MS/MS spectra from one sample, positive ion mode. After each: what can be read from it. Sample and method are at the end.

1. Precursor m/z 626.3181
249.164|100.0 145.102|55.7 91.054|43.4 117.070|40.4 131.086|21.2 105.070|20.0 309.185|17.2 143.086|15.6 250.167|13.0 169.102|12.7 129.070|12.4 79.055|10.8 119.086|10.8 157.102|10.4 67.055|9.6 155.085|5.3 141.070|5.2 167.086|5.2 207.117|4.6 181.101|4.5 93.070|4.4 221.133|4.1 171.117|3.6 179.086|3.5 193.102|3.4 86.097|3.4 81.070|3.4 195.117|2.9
Tentative composition C31H48NO12+. (p = 0.78). Retention time: 376 s.
Peak assignments: 67.055: C5H7+; 79.055: C6H7+; 91.054: C7H7+; 93.070: C7H9+; 105.070: C8H9+; 117.070: C9H9+; 119.086: C9H11+; 129.070: C10H9+; 131.086: C10H11+; 141.070: C11H9+; 143.086: C11H11+; 145.102: C11H13+; 155.085: C12H11+; 157.102: C12H13+; 167.086: C13H11+; 169.102: C13H13+; 181.101: C14H13+; 207.117: C16H15+; 221.133: C17H17+; 249.164: C19H21+; 309.185: C21H25O2+

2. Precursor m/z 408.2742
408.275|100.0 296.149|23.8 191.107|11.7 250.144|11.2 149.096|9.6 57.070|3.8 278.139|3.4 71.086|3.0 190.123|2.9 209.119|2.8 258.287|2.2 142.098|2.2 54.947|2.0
Ion C23H38NO5+, likely [M+H]+ of C23H37NO5; structure open. Class: Carboxylic acids and derivatives. (p = 0.71). Retention time: 382 s.
Peak assignments: 57.070: C4H9+; 71.086: C5H11+; 149.096: C10H13O+; 190.123: C12H16NO+; 191.107: C12H15O2+; 250.144: C14H20NO3+; 278.139: C15H20NO4+; 296.149: C15H22NO5+; 408.275: precursor

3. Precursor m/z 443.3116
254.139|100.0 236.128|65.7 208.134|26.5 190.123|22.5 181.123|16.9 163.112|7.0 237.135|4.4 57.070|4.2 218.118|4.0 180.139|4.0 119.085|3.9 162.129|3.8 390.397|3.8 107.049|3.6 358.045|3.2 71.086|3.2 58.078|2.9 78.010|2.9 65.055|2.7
Tentative composition C23H43N2O6+. This ion alone may not settle the call. (p = 0.70). Retention time: 387 s.
Peak assignments: 57.070: C4H9+; 163.112: C11H15O+; 181.123: C11H17O2+; 190.123: C12H16NO+; 208.134: C12H18NO2+; 236.128: C13H18NO3+; 254.139: C13H20NO4+

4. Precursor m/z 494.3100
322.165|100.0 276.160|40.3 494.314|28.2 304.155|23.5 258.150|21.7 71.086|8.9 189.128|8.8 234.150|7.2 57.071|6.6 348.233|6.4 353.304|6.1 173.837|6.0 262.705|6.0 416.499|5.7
Tentative composition C23H40N7O5+. The call may need more than this one scan. (p = 0.69). Retention time: 391 s.
Peak assignments: 57.071: C4H9+; 71.086: C5H11+; 189.128: C13H17O+; 258.150: C16H20NO2+; 276.160: C16H22NO3+; 304.155: C17H22NO4+; 322.165: C17H24NO5+; 494.314: precursor

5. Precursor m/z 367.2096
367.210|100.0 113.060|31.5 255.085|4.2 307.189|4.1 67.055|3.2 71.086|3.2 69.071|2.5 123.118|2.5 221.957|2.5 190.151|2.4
Ion C18H32NaO6+, likely [M+Na]+ of C18H32O6; structure open. (p = 0.87). Retention time: 400 s.
Peak assignments: 67.055: C5H7+; 69.071: C5H9+; 71.086: C5H11+; 113.060: C6H9O2+; 123.118: C9H15+; 255.085: C10H16NaO6+; 307.189: C16H28NaO4+ (C2H4O2 lost); 367.210: precursor

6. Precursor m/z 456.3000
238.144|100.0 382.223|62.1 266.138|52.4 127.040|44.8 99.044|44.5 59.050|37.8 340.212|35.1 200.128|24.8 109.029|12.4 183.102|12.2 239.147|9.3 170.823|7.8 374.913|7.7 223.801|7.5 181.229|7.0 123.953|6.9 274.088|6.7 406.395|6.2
Low-mass fragments fit 127.040 C6H7O3+, 109.029 C6H5O2+, 99.044 C5H7O2+, 59.050 C3H7O+. Retention time: 406 s.

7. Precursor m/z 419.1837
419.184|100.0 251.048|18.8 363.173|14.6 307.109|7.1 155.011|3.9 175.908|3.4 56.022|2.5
Composition C24H28NaO5+; not identified further. This ion alone may not settle the call. Retention time: 407 s.

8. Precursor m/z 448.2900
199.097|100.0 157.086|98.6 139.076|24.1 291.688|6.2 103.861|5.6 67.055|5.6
Ranked ion formulas (unconfirmed): C22H42NO8+ (score 0.31, explains 85%). Low-mass fragments fit 157.086 C8H13O3+, 139.076 C8H11O2+, 67.055 C5H7+. Retention time: 408 s.

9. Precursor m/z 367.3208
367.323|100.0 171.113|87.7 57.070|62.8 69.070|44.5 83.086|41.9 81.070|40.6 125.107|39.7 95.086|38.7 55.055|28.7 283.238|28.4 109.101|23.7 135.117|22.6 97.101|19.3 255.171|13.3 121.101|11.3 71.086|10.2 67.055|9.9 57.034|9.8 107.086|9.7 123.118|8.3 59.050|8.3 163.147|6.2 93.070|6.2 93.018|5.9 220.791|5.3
Composition C23H43O3+; not identified further. Class: Glycerolipids. (p = 1.00). Retention time: 409 s.
Peak assignments: 55.055: C4H7+; 57.034: C3H5O+; 57.070: C4H9+; 59.050: C3H7O+; 67.055: C5H7+; 69.070: C5H9+; 71.086: C5H11+; 81.070: C6H9+; 83.086: C6H11+; 93.070: C7H9+; 95.086: C7H11+; 97.101: C7H13+; 107.086: C8H11+; 109.101: C8H13+; 121.101: C9H13+; 123.118: C9H15+; 135.117: C10H15+; 367.323: precursor

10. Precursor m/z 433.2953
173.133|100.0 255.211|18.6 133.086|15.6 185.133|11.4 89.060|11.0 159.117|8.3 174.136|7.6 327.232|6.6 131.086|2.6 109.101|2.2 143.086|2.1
[M+H]+ of C26H40O5; best candidate, uncertain: CC(C)c1ccc2c(c1)CCC1C(C)(C(=O)OCCOCCOCCO)CCCC21C. Class: Prenol lipids. (p = 0.68). Retention time: 417 s.
Peak assignments: 159.117: C12H15+; 173.133: C13H17+; 185.133: C14H17+; 255.211: C19H27+; 327.232: C22H31O2+
Chance of each structure for C26H40O5 [M+H]+: 68% CC(C)c1ccc2c(c1)CCC1C(C)(C(=O)OCCOCCOCCO)CCCC21C; 32% other

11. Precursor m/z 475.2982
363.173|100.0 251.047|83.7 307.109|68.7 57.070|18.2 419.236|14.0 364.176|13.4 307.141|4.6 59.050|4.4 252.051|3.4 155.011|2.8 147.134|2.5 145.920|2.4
[M+H]+ of C28H43O4P; best candidate, uncertain: bis(2,4-ditert-butylphenyl) hydrogen phosphate, CC(C)(C)c1ccc(OP(=O)(O)Oc2ccc(C(C)(C)C)cc2C(C)(C)C)c(C(C)(C)C)c1. Class: Organic phosphoric acids and derivatives. (p = 0.58). Retention time: 419 s.
Peak assignments: 57.070: C4H9+; 59.050: C3H7O+; 251.047: C12H12O4P+; 307.109: C16H20O4P+; 363.173: C20H28O4P+; 419.236: C24H36O4P+ (C4H8 lost)
Chance of each structure for C28H43O4P [M+H]+: 58% bis(2,4-ditert-butylphenyl) hydrogen phosphate, CC(C)(C)c1ccc(OP(=O)(O)Oc2ccc(C(C)(C)C)cc2C(C)(C)C)c(C(C)(C)C)c1; 42% other

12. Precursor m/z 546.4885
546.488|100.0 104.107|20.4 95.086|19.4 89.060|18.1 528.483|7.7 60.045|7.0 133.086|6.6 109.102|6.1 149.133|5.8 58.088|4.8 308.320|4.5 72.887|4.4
Tentative composition C35H64NO3+. (p = 0.80). Retention time: 419 s.
Peak assignments: 60.045: C2H6NO+; 95.086: C7H11+; 104.107: C5H14NO+; 109.102: C8H13+; 149.133: C11H17+; 546.488: precursor
Chance of each structure for C35H60O3 [M+NH4]+: 30% CCCCCCCOC(=O)OC1CCC2(C)C(=CCC3C2CCC2(C)C(C(C)CCCC(C)C)CCC32)C1; 8% CCCCCCCCCCCOC(=O)CCC(C)C1CCC2C3CC=C4CC(O)CCC4(C)C3CCC12C; 4% CCCCC(OCC)C(=O)OC1CCC2(C)C(=CCC3C2CCC2(C)C(C(C)CCCC(C)C)CCC32)C1; 58% other

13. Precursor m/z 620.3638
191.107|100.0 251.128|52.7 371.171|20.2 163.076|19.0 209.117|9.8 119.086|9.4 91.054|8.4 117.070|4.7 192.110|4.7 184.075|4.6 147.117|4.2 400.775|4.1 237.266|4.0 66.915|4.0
Ranked ion formulas (unconfirmed): C30H54NO12+ (score 0.54, explains 79%). Assuming C30H54NO12+: fragment formulas: 371.171 C18H27O8+, 251.128 C14H19O4+, 209.117 C12H17O3+, 191.107 C12H15O2+, 163.076 C10H11O2+, 147.117 C11H15+, 119.086 C9H11+, 117.070 C9H9+, 91.054 C7H7+. Retention time: 420 s.

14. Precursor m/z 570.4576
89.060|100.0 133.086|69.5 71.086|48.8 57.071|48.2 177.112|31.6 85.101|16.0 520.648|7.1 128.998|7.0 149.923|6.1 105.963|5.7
[M+NH4]+ of C29H60O9; a weak lead is CCCCCCCCCCCCCOCCOCCOCCOCCOCCOCCOCCOCCO or something close to it. Class: Organooxygen compounds. (p = 0.54). Retention time: 425 s.
Peak assignments: 57.071: C4H9+; 71.086: C5H11+; 85.101: C6H13+; 89.060: C4H9O2+; 133.086: C6H13O3+; 177.112: C8H17O4+
Chance of each structure for C29H60O9 [M+NH4]+: 54% CCCCCCCCCCCCCOCCOCCOCCOCCOCCOCCOCCOCCO; 5% CC(C)CCCCCCCCCCOCCOCCOCCOCCOCCOCCOCCOCCO; 4% CCCCCCCCCCCC(C)OCCOCCOCCOCCOCCOCCOCCOCCO; 37% other

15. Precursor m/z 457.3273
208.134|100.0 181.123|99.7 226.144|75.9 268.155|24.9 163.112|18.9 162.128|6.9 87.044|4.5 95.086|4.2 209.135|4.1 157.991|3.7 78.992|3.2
Tentative composition C24H45N2O6+. (p = 0.62). Retention time: 433 s.
Peak assignments: 87.044: C4H7O2+; 95.086: C7H11+; 162.128: C11H16N+; 163.112: C11H15O+; 181.123: C11H17O2+; 208.134: C12H18NO2+; 226.144: C12H20NO3+; 268.155: C14H22NO4+

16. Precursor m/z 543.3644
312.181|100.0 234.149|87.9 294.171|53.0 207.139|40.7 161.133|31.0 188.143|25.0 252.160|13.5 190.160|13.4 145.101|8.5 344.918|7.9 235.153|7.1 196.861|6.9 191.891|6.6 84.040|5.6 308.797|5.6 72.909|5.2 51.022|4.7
Tentative composition C28H51N2O8+. (p = 0.81). Retention time: 437 s.
Peak assignments: 145.101: C11H13+; 161.133: C12H17+; 188.143: C13H18N+; 190.160: C13H20N+; 207.139: C13H19O2+; 234.149: C14H20NO2+; 252.160: C14H22NO3+; 294.171: C16H24NO4+; 312.181: C16H26NO5+

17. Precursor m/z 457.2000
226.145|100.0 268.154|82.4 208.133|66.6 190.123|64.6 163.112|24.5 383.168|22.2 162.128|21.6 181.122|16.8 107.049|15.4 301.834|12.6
Ranked ion formulas (unconfirmed): C21H33N2O7S+ (score 0.08, explains 86%). Low-mass fragments fit 163.112 C11H15O+, 162.128 C11H16N+, 107.049 C7H7O+. Retention time: 441 s.

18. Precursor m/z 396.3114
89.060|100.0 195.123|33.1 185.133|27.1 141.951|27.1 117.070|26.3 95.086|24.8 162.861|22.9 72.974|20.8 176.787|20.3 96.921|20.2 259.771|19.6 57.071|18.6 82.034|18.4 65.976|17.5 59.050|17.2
Tentative composition C23H42NO4+. (p = 0.76). Retention time: 443 s.
Peak assignments: 57.071: C4H9+; 59.050: C3H7O+; 95.086: C7H11+; 117.070: C9H9+; 185.133: C14H17+

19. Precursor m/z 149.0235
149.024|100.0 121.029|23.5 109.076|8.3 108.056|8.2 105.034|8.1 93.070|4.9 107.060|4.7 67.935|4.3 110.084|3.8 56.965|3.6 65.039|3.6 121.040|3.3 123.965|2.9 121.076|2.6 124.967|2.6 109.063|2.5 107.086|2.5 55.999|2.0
Composition C8H5O3+; not identified further. Retention time: 475 s.

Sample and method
Organism: Mus musculus
Acquired on: Q Exactive
Preparation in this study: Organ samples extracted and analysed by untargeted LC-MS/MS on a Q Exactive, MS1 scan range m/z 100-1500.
Run details: material: brain; sex: female
Dataset: ABX 3D Mouse Plates 22-28
MassIVE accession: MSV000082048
